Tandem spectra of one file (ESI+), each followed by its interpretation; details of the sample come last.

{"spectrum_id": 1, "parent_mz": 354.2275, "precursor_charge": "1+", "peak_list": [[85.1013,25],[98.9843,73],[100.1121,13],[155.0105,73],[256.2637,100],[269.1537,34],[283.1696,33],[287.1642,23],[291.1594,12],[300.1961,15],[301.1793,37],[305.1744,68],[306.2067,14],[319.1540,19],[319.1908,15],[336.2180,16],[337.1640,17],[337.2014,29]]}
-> Tentative composition C19H32NO5+. (p = 0.84). Retention 7.9 min.
Fragment ions: 85.1013 = C6H13+ | 100.1121 = C6H14N+ | 269.1537 = C18H21O2+ (loss of CH11NO3) | 283.1696 = C19H23O2+ (loss of H9NO3) | 287.1642 = C18H23O3+ (loss of CH9NO2) | 291.1594 = C17H23O4+ (loss of C2H9NO) | 300.1961 = C19H26NO2+ (loss of 3 H2O) | 301.1793 = C19H25O3+ (loss of 2 H2O + NH3) | 305.1744 = C18H25O4+ (loss of CH7NO) | 306.2067 = C18H28NO3+ (loss of CH4O2) | 319.1908 = C19H27O4+ (loss of H2O + NH3) | 336.2180 = C19H30NO4+ (loss of H2O) | 337.2014 = C19H29O5+ (loss of NH3)

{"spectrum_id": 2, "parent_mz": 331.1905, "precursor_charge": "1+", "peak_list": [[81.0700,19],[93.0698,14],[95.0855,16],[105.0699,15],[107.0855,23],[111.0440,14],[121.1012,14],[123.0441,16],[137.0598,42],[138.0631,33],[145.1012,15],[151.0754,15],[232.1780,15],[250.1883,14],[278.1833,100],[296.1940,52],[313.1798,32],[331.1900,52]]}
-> Ion formula C20H27O4+; adduct and structure open. (p = 0.98). Retention 9.0 min.
Fragment ions: 81.0700 = C6H9+ | 93.0698 = C7H9+ | 95.0855 = C7H11+ | 105.0699 = C8H9+ | 107.0855 = C8H11+ | 111.0440 = C6H7O2+ | 123.0441 = C7H7O2+ | 137.0598 = C8H9O2+ | 145.1012 = C11H13+ | 151.0754 = C9H11O2+ | 313.1798 = C20H25O3+ (loss of H2O) | 331.1900 = precursor

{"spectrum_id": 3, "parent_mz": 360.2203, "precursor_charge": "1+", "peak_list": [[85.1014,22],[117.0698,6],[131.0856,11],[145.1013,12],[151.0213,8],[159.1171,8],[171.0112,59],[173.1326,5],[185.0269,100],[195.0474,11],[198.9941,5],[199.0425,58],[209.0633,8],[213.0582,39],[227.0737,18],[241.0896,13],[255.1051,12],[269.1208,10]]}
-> Ion C18H34NO4S+, likely [M+NH4]+ of C18H30O4S; structure open. (p = 0.79). Retention 9.1 min.
Fragment ions: 85.1014 = C6H13+ | 117.0698 = C9H9+ | 131.0856 = C10H11+ | 145.1013 = C11H13+ | 151.0213 = C8H7OS+ | 159.1171 = C12H15+ | 171.0112 = C7H7O3S+ | 173.1326 = C13H17+ | 185.0269 = C8H9O3S+ | 195.0474 = C10H11O2S+

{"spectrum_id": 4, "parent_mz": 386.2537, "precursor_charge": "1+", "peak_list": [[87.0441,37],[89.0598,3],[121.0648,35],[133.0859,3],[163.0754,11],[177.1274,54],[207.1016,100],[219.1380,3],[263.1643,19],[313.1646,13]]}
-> [M+NH4]+ of C20H32O6, probably Cc1cc(CCC(=O)OCCOCCOCCO)cc(C(C)(C)C)c1O. Likely class: Benzene and substituted derivatives. (p = 0.80). Retention 8.9 min.
Candidates for C20H32O6 [M+NH4]+, with the chance of each: Cc1cc(CCC(=O)OCCOCCOCCO)cc(C(C)(C)C)c1O: 80% | none of these: 20%
Fragment ions: 87.0441 = C4H7O2+ | 121.0648 = C8H9O+ | 163.0754 = C10H11O2+ | 177.1274 = C12H17O+ (*Cc1cc(C)c(O)c(C(C)(C)C)c1) | 207.1016 = C12H15O3+ | 313.1646 = C16H25O6+ (*c1cc(CCC(=O)OCCOCCOCCO)cc(C)c1O)

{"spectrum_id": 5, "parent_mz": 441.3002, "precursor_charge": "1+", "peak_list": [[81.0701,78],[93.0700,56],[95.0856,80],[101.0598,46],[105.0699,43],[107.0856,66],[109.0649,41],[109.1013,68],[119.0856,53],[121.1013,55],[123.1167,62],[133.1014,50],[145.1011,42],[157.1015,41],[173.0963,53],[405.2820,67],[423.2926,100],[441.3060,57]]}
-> Small ions: 157.1015 C12H13+, 145.1011 C11H13+, 133.1014 C10H13+, 123.1167 C9H15+, 119.0856 C9H11+, 109.1013 C8H13+, 109.0649 C7H9O+, 107.0856 C8H11+, 105.0699 C8H9+, 101.0598 C5H9O2+, 95.0856 C7H11+, 93.0700 C7H9+, 81.0701 C6H9+. Retention 8.8 min.

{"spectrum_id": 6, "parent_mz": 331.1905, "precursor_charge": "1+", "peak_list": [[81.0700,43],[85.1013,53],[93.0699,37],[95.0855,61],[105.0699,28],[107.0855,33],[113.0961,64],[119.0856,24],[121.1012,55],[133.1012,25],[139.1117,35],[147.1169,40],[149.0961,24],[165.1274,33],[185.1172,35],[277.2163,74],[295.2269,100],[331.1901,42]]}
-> Ion formula C20H27O4+; adduct and structure open. (p = 1.00). Retention 9.2 min.
Fragment ions: 81.0700 = C6H9+ | 85.1013 = C6H13+ | 93.0699 = C7H9+ | 95.0855 = C7H11+ | 105.0699 = C8H9+ | 107.0855 = C8H11+ | 113.0961 = C7H13O+ | 119.0856 = C9H11+ | 133.1012 = C10H13+ | 139.1117 = C9H15O+ | 147.1169 = C11H15+ | 149.0961 = C10H13O+ | 165.1274 = C11H17O+ | 185.1172 = C10H17O3+ | 331.1901 = precursor

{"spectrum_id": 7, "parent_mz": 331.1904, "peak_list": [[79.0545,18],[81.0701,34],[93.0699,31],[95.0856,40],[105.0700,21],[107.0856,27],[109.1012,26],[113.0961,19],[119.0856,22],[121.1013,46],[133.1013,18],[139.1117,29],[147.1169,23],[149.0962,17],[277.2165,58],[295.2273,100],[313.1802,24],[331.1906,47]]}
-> Ion formula C20H27O4+; adduct and structure open. (p = 1.00). Retention 8.2 min.
Fragment ions: 79.0545 = C6H7+ | 81.0701 = C6H9+ | 93.0699 = C7H9+ | 95.0856 = C7H11+ | 105.0700 = C8H9+ | 107.0856 = C8H11+ | 109.1012 = C8H13+ | 113.0961 = C7H13O+ | 119.0856 = C9H11+ | 133.1013 = C10H13+ | 139.1117 = C9H15O+ | 147.1169 = C11H15+ | 149.0962 = C10H13O+ | 313.1802 = C20H25O3+ (loss of H2O) | 331.1906 = precursor

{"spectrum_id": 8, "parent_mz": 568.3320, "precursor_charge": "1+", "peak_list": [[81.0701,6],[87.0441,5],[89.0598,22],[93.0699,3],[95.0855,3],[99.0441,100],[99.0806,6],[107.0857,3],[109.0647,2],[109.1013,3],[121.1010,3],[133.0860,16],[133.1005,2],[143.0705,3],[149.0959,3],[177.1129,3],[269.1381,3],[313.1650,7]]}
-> Ion C26H50NO12+, likely [M+NH4]+ of C26H46O12; structure open. (p = 0.77). Retention 8.5 min.
Fragment ions: 81.0701 = C6H9+ | 87.0441 = C4H7O2+ | 89.0598 = C4H9O2+ | 99.0441 = C5H7O2+ | 99.0806 = C6H11O+ | 133.0860 = C6H13O3+

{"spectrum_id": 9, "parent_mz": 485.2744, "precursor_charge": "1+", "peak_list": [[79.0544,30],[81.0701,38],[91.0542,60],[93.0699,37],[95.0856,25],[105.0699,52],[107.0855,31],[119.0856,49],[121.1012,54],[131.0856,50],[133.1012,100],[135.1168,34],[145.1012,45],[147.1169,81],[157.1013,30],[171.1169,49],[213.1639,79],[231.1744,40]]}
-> Tentatively the lipid MGMG 16:4 (C25H40O9, [M+H]+). (p = 0.60). Retention 9.4 min.
Fragment ions: 79.0544 = C6H7+ | 81.0701 = C6H9+ | 91.0542 = C7H7+ | 93.0699 = C7H9+ | 95.0856 = C7H11+ | 105.0699 = C8H9+ | 107.0855 = C8H11+ | 119.0856 = C9H11+ | 131.0856 = C10H11+ | 133.1012 = C10H13+ | 135.1168 = C10H15+ | 145.1012 = C11H13+ | 147.1169 = C11H15+ | 157.1013 = C12H13+ | 171.1169 = C13H15+ | 213.1639 = C16H21+ | 231.1744 = C16H23O+

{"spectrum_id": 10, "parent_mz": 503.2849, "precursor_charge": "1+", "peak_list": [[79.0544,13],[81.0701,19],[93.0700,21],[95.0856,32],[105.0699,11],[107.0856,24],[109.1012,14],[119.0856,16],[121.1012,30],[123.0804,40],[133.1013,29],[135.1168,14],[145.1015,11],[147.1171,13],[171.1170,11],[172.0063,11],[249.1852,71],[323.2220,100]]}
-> Ion C25H43O10+, likely [M+H]+ of C25H42O10; structure open. (p = 0.85). Retention 8.5 min.
Fragment ions: 79.0544 = C6H7+ | 81.0701 = C6H9+ | 93.0700 = C7H9+ | 95.0856 = C7H11+ | 105.0699 = C8H9+ | 107.0856 = C8H11+ | 109.1012 = C8H13+ | 119.0856 = C9H11+ | 123.0804 = C8H11O+ | 133.1013 = C10H13+ | 135.1168 = C10H15+ | 145.1015 = C11H13+ | 147.1171 = C11H15+ | 171.1170 = C13H15+ | 249.1852 = C16H25O2+ | 323.2220 = C19H31O4+

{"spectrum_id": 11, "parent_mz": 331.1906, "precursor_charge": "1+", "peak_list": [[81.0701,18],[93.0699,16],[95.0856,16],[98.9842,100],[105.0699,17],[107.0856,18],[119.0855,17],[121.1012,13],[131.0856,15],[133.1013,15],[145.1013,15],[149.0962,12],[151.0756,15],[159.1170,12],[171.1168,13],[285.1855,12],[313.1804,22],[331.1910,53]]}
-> Ion formula C20H27O4+; adduct and structure open. (p = 0.99). Retention 9.5 min.
Fragment ions: 81.0701 = C6H9+ | 93.0699 = C7H9+ | 95.0856 = C7H11+ | 105.0699 = C8H9+ | 107.0856 = C8H11+ | 119.0855 = C9H11+ | 131.0856 = C10H11+ | 133.1013 = C10H13+ | 145.1013 = C11H13+ | 149.0962 = C10H13O+ | 151.0756 = C9H11O2+ | 159.1170 = C12H15+ | 171.1168 = C13H15+ | 285.1855 = C19H25O2+ (loss of CH2O2) | 313.1804 = C20H25O3+ (loss of H2O) | 331.1910 = precursor

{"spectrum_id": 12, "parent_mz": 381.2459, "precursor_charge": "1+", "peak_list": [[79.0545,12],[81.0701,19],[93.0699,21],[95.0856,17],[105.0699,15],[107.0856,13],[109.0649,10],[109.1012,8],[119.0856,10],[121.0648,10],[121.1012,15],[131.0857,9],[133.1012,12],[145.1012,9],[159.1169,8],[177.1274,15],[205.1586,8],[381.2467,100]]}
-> Tentative formulas, best first: C22H37O3S+ (score 0.56, explains 100%). Assuming C22H37O3S+: fragments: 205.1586 C14H21O+, 177.1274 C12H17O+, 159.1169 C12H15+, 145.1012 C11H13+, 133.1012 C10H13+, 131.0857 C10H11+, 121.0648 C8H9O+, 119.0856 C9H11+, 109.1012 C8H13+, 109.0649 C7H9O+, 107.0856 C8H11+, 105.0699 C8H9+, 95.0856 C7H11+, 93.0699 C7H9+, 81.0701 C6H9+, 79.0545 C6H7+. Retention 8.3 min.

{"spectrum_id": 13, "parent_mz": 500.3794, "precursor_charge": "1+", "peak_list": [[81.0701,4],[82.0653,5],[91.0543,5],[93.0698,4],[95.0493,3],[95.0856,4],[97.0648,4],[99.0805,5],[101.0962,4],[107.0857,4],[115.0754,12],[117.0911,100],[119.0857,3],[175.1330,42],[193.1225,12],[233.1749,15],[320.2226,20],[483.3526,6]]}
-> [M+NH4]+ of C24H50O9, probably PPG (8), CC(O)COC(C)COC(C)COC(C)COC(C)COC(C)COC(C)COC(C)CO. (p = 0.73). Retention 7.8 min.
Candidates for C24H50O9 [M+NH4]+, with the chance of each: PPG (8), CC(O)COC(C)COC(C)COC(C)COC(C)COC(C)COC(C)COC(C)CO: 73% | OCCCOCCCOCCCOCCCOCCCOCCCOCCCOCCCO: 5% | CC(O)COC(C)COC(C)COC(C)COCC(C)OCC(C)OCC(C)OCC(C)O: 4% | none of these: 18%
Fragment ions: 81.0701 = C6H9+ | 91.0543 = C7H7+ | 93.0698 = C7H9+ | 99.0805 = C6H11O+ | 101.0962 = C6H13O+ | 107.0857 = C8H11+ | 115.0754 = C6H11O2+ | 117.0911 = C6H13O2+ | 175.1330 = C9H19O3+ | 193.1225 = C12H17O2+ | 233.1749 = C12H25O4+ | 483.3526 = C24H51O9+ (loss of NH3)

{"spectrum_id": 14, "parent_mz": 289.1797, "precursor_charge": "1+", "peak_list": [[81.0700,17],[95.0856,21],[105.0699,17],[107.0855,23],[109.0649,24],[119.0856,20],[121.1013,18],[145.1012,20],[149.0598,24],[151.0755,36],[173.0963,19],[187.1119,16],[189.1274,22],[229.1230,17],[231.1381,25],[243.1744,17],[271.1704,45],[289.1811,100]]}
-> Ion formula C18H25O3+; adduct and structure open. (p = 0.99). Retention 9.0 min.
Fragment ions: 81.0700 = C6H9+ | 95.0856 = C7H11+ | 105.0699 = C8H9+ | 107.0855 = C8H11+ | 109.0649 = C7H9O+ | 119.0856 = C9H11+ | 145.1012 = C11H13+ | 149.0598 = C9H9O2+ | 151.0755 = C9H11O2+ | 173.0963 = C12H13O+ | 187.1119 = C13H15O+ | 189.1274 = C13H17O+ | 229.1230 = C15H17O2+ (loss of C3H8O) | 231.1381 = C15H19O2+ (loss of C3H6O) | 243.1744 = C17H23O+ (loss of CH2O2) | 289.1811 = precursor

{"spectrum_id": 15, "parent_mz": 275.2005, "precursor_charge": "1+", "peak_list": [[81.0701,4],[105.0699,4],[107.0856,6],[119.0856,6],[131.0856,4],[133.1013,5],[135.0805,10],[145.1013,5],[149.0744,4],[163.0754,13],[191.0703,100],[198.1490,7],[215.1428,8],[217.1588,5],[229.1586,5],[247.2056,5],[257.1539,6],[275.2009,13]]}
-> Tentative composition C18H27O2+. Much of the strong signal is not assigned to this ion. Retention 8.6 min.

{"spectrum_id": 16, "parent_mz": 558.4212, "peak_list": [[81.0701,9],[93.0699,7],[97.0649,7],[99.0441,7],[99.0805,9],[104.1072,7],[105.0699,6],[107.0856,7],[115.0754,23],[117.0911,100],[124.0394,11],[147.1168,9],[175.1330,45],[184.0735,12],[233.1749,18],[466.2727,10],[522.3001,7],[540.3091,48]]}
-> [M+NH4]+ of C27H56O10; probably PPG (9), CC(O)COC(C)COC(C)COC(C)COC(C)COC(C)COC(C)COC(C)COC(C)CO or a near isomer. (p = 0.82). Retention 8.7 min.
Candidates for C27H56O10 [M+NH4]+, with the chance of each: PPG (9), CC(O)COC(C)COC(C)COC(C)COC(C)COC(C)COC(C)COC(C)COC(C)CO: 37% | none of these: 63%
Fragment ions: 81.0701 = C6H9+ | 93.0699 = C7H9+ | 97.0649 = C6H9O+ | 99.0441 = C5H7O2+ | 99.0805 = C6H11O+ | 105.0699 = C8H9+ | 107.0856 = C8H11+ | 115.0754 = C6H11O2+ | 117.0911 = C6H13O2+ | 147.1168 = C11H15+ | 175.1330 = C9H19O3+ | 184.0735 = C9H12O4+• | 233.1749 = C12H25O4+

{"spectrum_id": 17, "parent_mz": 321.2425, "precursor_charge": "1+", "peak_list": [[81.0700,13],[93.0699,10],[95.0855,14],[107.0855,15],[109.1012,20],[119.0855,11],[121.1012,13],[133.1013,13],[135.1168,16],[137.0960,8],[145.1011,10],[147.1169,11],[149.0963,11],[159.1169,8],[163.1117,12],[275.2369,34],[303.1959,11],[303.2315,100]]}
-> [M+H]+ of C20H32O3; a weak lead is 12,15-Epoxy-13,14-dimethyloctadeca-12,14,16-trienoic acid, CC=Cc1oc(CCCCCCCCCCC(=O)O)c(C)c1C or something close to it. (p = 0.57). Retention 9.5 min.
Candidates for C20H32O3 [M+H]+, with the chance of each: 12,15-Epoxy-13,14-dimethyloctadeca-12,14,16-trienoic acid, CC=Cc1oc(CCCCCCCCCCC(=O)O)c(C)c1C: 57% | 6-Oxocativic acid, CC1=CC(=O)C2C(C)(C)CCCC2(C)C1CCC(C)CC(=O)O: 6% | none of these: 37%
Fragment ions: 81.0700 = C6H9+ | 93.0699 = C7H9+ | 95.0855 = C7H11+ | 107.0855 = C8H11+ | 109.1012 = C8H13+ | 119.0855 = C9H11+ | 133.1013 = C10H13+ | 135.1168 = C10H15+ | 137.0960 = C9H13O+ | 145.1011 = C11H13+ | 147.1169 = C11H15+ | 149.0963 = C10H13O+ | 159.1169 = C12H15+ | 163.1117 = C11H15O+ | 275.2369 = C19H31O+ (loss of CH2O2) | 303.2315 = C20H31O2+ (loss of H2O)

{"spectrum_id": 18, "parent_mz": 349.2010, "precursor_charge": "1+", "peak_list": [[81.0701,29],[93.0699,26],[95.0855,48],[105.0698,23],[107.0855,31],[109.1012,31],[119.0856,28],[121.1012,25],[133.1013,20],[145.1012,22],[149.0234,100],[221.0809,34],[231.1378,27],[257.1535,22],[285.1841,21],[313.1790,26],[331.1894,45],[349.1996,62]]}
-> Ion C20H29O5+, likely [M+H]+ of C20H28O5; structure open. (p = 0.84). Retention 9.0 min.
Candidates for C20H28O5 [M+H]+, with the chance of each: CC1CCC2(C)C(C(=O)O)=CCCC2C1(C)CCc1cc(O)oc1O: 4% | Pododacric acid, CC1(C(=O)O)CCCC2(C)c3cc(O)c(C(CO)CO)cc3CCC12: 4% | CC1CC(O)C2(C)C(C(=O)O)=CCCC2C1(C)CCC1=CCOC1=O: 3% | none of these: 89%
Fragment ions: 81.0701 = C6H9+ | 93.0699 = C7H9+ | 95.0855 = C7H11+ | 105.0698 = C8H9+ | 107.0855 = C8H11+ | 109.1012 = C8H13+ | 119.0856 = C9H11+ | 133.1013 = C10H13+ | 145.1012 = C11H13+ | 149.0234 = C8H5O3+ | 221.0809 = C12H13O4+ | 231.1378 = C15H19O2+ | 257.1535 = C17H21O2+ (loss of C3H8O3) | 285.1841 = C19H25O2+ (loss of CH2O2 + H2O) | 349.1996 = precursor

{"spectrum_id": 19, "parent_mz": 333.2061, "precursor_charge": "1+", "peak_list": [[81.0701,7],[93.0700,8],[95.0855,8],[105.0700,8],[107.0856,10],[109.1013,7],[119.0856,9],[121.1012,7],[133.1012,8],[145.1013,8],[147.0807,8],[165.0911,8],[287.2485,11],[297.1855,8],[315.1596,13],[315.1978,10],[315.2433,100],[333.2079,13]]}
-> Ion formula C20H29O4+; adduct and structure open. Retention 7.7 min.

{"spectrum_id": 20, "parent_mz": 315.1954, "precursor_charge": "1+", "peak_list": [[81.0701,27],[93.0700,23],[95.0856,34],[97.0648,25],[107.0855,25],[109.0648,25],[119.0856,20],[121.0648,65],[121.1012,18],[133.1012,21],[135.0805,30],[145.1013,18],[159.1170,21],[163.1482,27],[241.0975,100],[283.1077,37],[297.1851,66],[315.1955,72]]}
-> Ion formula C20H27O3+; adduct and structure open. (p = 0.91). Retention 9.2 min.
Fragment ions: 81.0701 = C6H9+ | 93.0700 = C7H9+ | 95.0856 = C7H11+ | 97.0648 = C6H9O+ | 107.0855 = C8H11+ | 109.0648 = C7H9O+ | 119.0856 = C9H11+ | 121.0648 = C8H9O+ | 133.1012 = C10H13+ | 135.0805 = C9H11O+ | 145.1013 = C11H13+ | 159.1170 = C12H15+ | 163.1482 = C12H19+ | 297.1851 = C20H25O2+ (loss of H2O) | 315.1955 = precursor

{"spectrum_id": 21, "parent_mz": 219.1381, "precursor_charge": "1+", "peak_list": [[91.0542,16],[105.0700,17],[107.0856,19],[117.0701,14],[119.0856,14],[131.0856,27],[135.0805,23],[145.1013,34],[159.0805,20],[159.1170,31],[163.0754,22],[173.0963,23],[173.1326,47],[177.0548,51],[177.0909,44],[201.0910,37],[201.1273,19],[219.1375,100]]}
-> Ion formula C14H19O2+; adduct and structure open. (p = 1.00). Retention 7.7 min.
Fragment ions: 91.0542 = C7H7+ | 105.0700 = C8H9+ | 107.0856 = C8H11+ | 117.0701 = C9H9+ | 119.0856 = C9H11+ | 131.0856 = C10H11+ (loss of C4H8O2) | 135.0805 = C9H11O+ (loss of C5H8O) | 145.1013 = C11H13+ (loss of C3H6O2) | 159.0805 = C11H11O+ (loss of C3H8O) | 159.1170 = C12H15+ (loss of C2H4O2) | 163.0754 = C10H11O2+ (loss of C4H8) | 173.0963 = C12H13O+ (loss of C2H6O) | 173.1326 = C13H17+ (loss of CH2O2) | 177.0909 = C11H13O2+ (loss of C3H6) | 201.1273 = C14H17O+ (loss of H2O) | 219.1375 = precursor

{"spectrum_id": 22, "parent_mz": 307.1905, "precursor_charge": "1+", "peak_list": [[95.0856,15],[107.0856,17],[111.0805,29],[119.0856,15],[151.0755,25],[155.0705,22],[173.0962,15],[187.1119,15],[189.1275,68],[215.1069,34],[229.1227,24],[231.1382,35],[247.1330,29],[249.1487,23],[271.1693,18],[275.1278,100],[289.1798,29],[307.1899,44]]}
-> Ion formula C18H27O4+; adduct and structure open. (p = 1.00). Retention 7.9 min.
Fragment ions: 95.0856 = C7H11+ | 107.0856 = C8H11+ | 111.0805 = C7H11O+ | 119.0856 = C9H11+ | 151.0755 = C9H11O2+ | 155.0705 = C8H11O3+ | 173.0962 = C12H13O+ | 187.1119 = C13H15O+ | 189.1275 = C13H17O+ | 229.1227 = C15H17O2+ (loss of C3H10O2) | 231.1382 = C15H19O2+ (loss of C3H8O2) | 247.1330 = C15H19O3+ (loss of C3H8O) | 249.1487 = C15H21O3+ (loss of C3H6O) | 271.1693 = C18H23O2+ (loss of 2 H2O) | 289.1798 = C18H25O3+ (loss of H2O) | 307.1899 = precursor

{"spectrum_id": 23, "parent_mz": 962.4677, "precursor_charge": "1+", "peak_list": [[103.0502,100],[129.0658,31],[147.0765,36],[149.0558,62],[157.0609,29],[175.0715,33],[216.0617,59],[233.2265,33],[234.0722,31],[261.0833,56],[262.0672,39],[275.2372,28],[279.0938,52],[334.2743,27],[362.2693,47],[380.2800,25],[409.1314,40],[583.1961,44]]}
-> Small ions: 157.0609 C6H9N2O3+, 147.0765 C5H11N2O3+, 129.0658 C5H9N2O2+, 103.0502 C3H7N2O2+. Retention 7.7 min.

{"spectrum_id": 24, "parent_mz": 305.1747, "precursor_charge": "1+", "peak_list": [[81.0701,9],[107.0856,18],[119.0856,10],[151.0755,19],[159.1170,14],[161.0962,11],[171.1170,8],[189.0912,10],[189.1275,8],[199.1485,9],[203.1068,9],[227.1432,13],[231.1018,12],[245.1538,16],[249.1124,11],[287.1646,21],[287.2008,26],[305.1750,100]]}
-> Ion formula C18H25O4+; adduct and structure open. (p = 1.00). Retention 9.0 min.
Fragment ions: 81.0701 = C6H9+ | 107.0856 = C8H11+ | 119.0856 = C9H11+ | 151.0755 = C9H11O2+ | 159.1170 = C12H15+ | 161.0962 = C11H13O+ | 171.1170 = C13H15+ | 189.0912 = C12H13O2+ | 189.1275 = C13H17O+ | 199.1485 = C15H19+ | 203.1068 = C13H15O2+ | 227.1432 = C16H19O+ (loss of C2H6O3) | 231.1018 = C14H15O3+ (loss of C4H10O) | 245.1538 = C16H21O2+ (loss of C2H4O2) | 249.1124 = C14H17O4+ (loss of C4H8) | 287.1646 = C18H23O3+ (loss of H2O) | 305.1750 = precursor

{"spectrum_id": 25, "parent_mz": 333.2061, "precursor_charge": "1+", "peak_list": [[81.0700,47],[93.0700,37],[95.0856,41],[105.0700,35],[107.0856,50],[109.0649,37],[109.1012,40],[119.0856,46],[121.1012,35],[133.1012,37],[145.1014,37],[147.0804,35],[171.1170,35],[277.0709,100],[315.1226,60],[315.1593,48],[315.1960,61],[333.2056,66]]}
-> Ion formula C20H29O4+; adduct and structure open. (p = 1.00). Retention 8.0 min.
Fragment ions: 81.0700 = C6H9+ | 93.0700 = C7H9+ | 95.0856 = C7H11+ | 105.0700 = C8H9+ | 107.0856 = C8H11+ | 109.0649 = C7H9O+ | 109.1012 = C8H13+ | 119.0856 = C9H11+ | 133.1012 = C10H13+ | 145.1014 = C11H13+ | 147.0804 = C10H11O+ | 171.1170 = C13H15+ | 315.1960 = C20H27O3+ (loss of H2O) | 333.2056 = precursor

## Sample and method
Source given for the study: environmental samples
Instrument: Q Exactive
Study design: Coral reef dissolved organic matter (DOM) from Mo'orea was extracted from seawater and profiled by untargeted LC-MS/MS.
Material: seawater DOM (PPL extract)
Setting: coral reef, Mo'orea
Method: Q Exactive LC-MS/MS, PPL extract
Study: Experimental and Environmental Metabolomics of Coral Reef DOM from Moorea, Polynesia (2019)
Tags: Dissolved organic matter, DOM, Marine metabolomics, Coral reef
